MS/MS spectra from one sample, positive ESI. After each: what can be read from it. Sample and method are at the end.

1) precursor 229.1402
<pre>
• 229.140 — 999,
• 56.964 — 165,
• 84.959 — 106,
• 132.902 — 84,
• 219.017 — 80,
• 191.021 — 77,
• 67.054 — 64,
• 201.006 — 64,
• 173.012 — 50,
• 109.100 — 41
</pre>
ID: Best ion formula, uncertain: C10H22NaO4+. It comes off at 11.5 min.

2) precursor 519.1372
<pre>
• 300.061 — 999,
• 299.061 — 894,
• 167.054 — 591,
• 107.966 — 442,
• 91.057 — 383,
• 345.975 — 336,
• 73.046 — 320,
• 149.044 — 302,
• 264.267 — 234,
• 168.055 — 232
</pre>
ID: Likely siloxane background ion. A better scan would help confirm this. Estimated probability 0.93. It comes off at 11.5 min.

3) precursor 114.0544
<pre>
• 114.054 — 999 = C5H8NO2+ (precursor),
• 68.049 — 962 = C4H6N+ (CH2O2 lost),
• 70.065 — 461 = C4H8N+ (CO2 lost),
• 84.080 — 344,
• 86.071 — 324,
• 86.059 — 264 = C4H8NO+ (CO lost),
• 69.069 — 245,
• 55.017 — 216 = C3H3O+ (C2H5NO lost),
• 55.054 — 215 = C4H7+ (CHNO2 lost),
• 72.044 — 212 = C3H6NO+ (C2H2O lost)
</pre>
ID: Ion C5H8NO2+, likely [M+H]+ of C5H7NO2; structure open. Estimated probability 0.87. It comes off at 11.5 min.

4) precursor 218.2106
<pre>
• 218.210 — 999 = C12H28NO2+ (precursor),
• 88.075 — 270 = C4H10NO+,
• 70.064 — 200 = C4H8N+,
• 106.085 — 179 = C4H12NO2+,
• 57.069 — 154 = C4H9+,
• 200.200 — 115 = C12H26NO+ (H2O lost),
• 102.090 — 79 = C5H12NO+,
• 84.959 — 77,
• 71.085 — 70 = C5H11+,
• 58.960 — 48
</pre>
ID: Tentatively 2-[2-hydroxyethyl(octyl)amino]ethanol, CCCCCCCCN(CCO)CCO (C12H27NO2, [M+H]+). Class: Organonitrogen compounds. Estimated probability 0.58. It comes off at 11.5 min.
Structure candidates, most likely first: 2-[2-hydroxyethyl(octyl)amino]ethanol, CCCCCCCCN(CCO)CCO as [M+H]+: 0.58 | Dodecanoic acid, CCCCCCCCCCCC(=O)O as [M+NH4]+: 0.07 | none of these: 0.35

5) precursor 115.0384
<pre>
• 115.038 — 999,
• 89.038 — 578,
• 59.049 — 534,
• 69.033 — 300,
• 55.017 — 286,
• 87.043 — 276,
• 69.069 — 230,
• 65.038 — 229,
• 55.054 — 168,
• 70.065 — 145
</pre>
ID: Mass differences fit CO to 87.043, CH2O2 to 69.033, C2H4O2 to 55.017. Low-mass fragments fit 87.043 C4H7O2+, 69.033 C4H5O+, 65.038 C5H5+, 59.049 C3H7O+, 55.054 C4H7+, 55.017 C3H3O+. It comes off at 11.6 min.

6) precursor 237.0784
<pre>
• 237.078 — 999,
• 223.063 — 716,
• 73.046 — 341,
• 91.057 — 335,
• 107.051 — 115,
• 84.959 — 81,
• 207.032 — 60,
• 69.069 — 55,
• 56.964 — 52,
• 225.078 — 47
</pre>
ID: Likely siloxane background ion. Estimated probability 0.95. It comes off at 11.6 min.

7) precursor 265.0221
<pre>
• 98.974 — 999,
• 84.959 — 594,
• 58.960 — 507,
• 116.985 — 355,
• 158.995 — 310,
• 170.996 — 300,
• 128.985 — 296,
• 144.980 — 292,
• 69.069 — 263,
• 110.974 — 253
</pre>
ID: Probably not a sample metabolite as such: calcium adduct ion, CaC7H13O8+. A better scan would help confirm this. Estimated probability 0.80. It comes off at 11.5 min.

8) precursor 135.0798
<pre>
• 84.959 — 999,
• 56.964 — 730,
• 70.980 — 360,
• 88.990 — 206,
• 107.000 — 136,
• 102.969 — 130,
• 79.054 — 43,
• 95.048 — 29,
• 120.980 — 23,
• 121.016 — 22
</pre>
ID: Best ion formula, uncertain: C9H11O+. This ion alone may not settle the call. Much of the strong signal is not assigned to this ion. It comes off at 11.5 min.

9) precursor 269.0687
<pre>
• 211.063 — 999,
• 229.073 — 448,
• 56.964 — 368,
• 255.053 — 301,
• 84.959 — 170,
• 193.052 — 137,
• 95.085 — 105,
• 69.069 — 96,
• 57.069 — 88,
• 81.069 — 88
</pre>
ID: Low-mass fragments fit 95.085 C7H11+, 81.069 C6H9+, 69.069 C5H9+, 57.069 C4H9+. It comes off at 11.5 min.

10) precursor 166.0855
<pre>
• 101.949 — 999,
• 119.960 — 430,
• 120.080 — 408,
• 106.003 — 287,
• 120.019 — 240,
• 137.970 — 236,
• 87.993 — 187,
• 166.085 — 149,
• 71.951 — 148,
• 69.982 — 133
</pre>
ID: The ion is C9H12NO2+. Much of the strong signal is not assigned to this ion. It comes off at 11.5 min.

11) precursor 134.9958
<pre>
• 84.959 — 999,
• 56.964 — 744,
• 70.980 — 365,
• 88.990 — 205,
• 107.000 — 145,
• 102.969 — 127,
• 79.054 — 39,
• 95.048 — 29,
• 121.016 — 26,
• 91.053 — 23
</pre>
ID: Probably not a sample metabolite as such: calcium adduct ion, CaC2H7O4+. Estimated probability 0.78. It comes off at 11.6 min.

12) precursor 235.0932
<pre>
• 57.069 — 999 = C4H9+,
• 179.106 — 518,
• 221.026 — 491,
• 235.093 — 274 = C11H16NaO4+ (precursor),
• 203.015 — 172,
• 95.085 — 166 = C7H11+,
• 81.069 — 132 = C6H9+,
• 56.964 — 127,
• 67.054 — 124 = C5H7+,
• 84.959 — 122
</pre>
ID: Ion C11H16NaO4+, likely [M+Na]+ of C11H16O4; structure open. Estimated probability 0.83. It comes off at 11.6 min.

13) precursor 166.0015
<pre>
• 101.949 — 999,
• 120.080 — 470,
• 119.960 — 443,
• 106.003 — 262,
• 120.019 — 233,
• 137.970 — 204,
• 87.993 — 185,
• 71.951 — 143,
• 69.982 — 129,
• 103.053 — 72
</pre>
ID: Likely inorganic or metal-containing ion. A better scan would help confirm this. Estimated probability 0.78. It comes off at 11.6 min.

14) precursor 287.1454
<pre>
• 287.145 — 999 = C12H24NaO6+ (precursor),
• 85.028 — 777 = C4H5O2+,
• 64.977 — 738,
• 86.031 — 317,
• 215.124 — 227 = C9H20NaO4+ (C3H4O2 lost),
• 84.959 — 203,
• 95.085 — 176 = C7H11+,
• 57.070 — 141 = C4H9+,
• 105.069 — 109 = C8H9+,
• 147.115 — 101 = C11H15+
</pre>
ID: Best ion formula, uncertain: C12H24NaO6+. A better scan would help confirm this. Estimated probability 0.68. It comes off at 11.6 min.

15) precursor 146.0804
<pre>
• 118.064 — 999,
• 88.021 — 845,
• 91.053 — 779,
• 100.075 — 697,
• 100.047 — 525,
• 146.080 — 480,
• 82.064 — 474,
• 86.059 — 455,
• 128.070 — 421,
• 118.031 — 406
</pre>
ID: Best ion formula, uncertain: C6H12NO3+. It comes off at 11.6 min.

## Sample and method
Organism or sample type: Homo sapiens
Mass spectrometer: Orbitrap Fusion Lumos
Sample metadata: extract: cold ethanol protein precipitation; material: plasma (NIST RM 8231 suite); group: suite 1 material A; method: C18 HSS T3, positive mode
Dataset: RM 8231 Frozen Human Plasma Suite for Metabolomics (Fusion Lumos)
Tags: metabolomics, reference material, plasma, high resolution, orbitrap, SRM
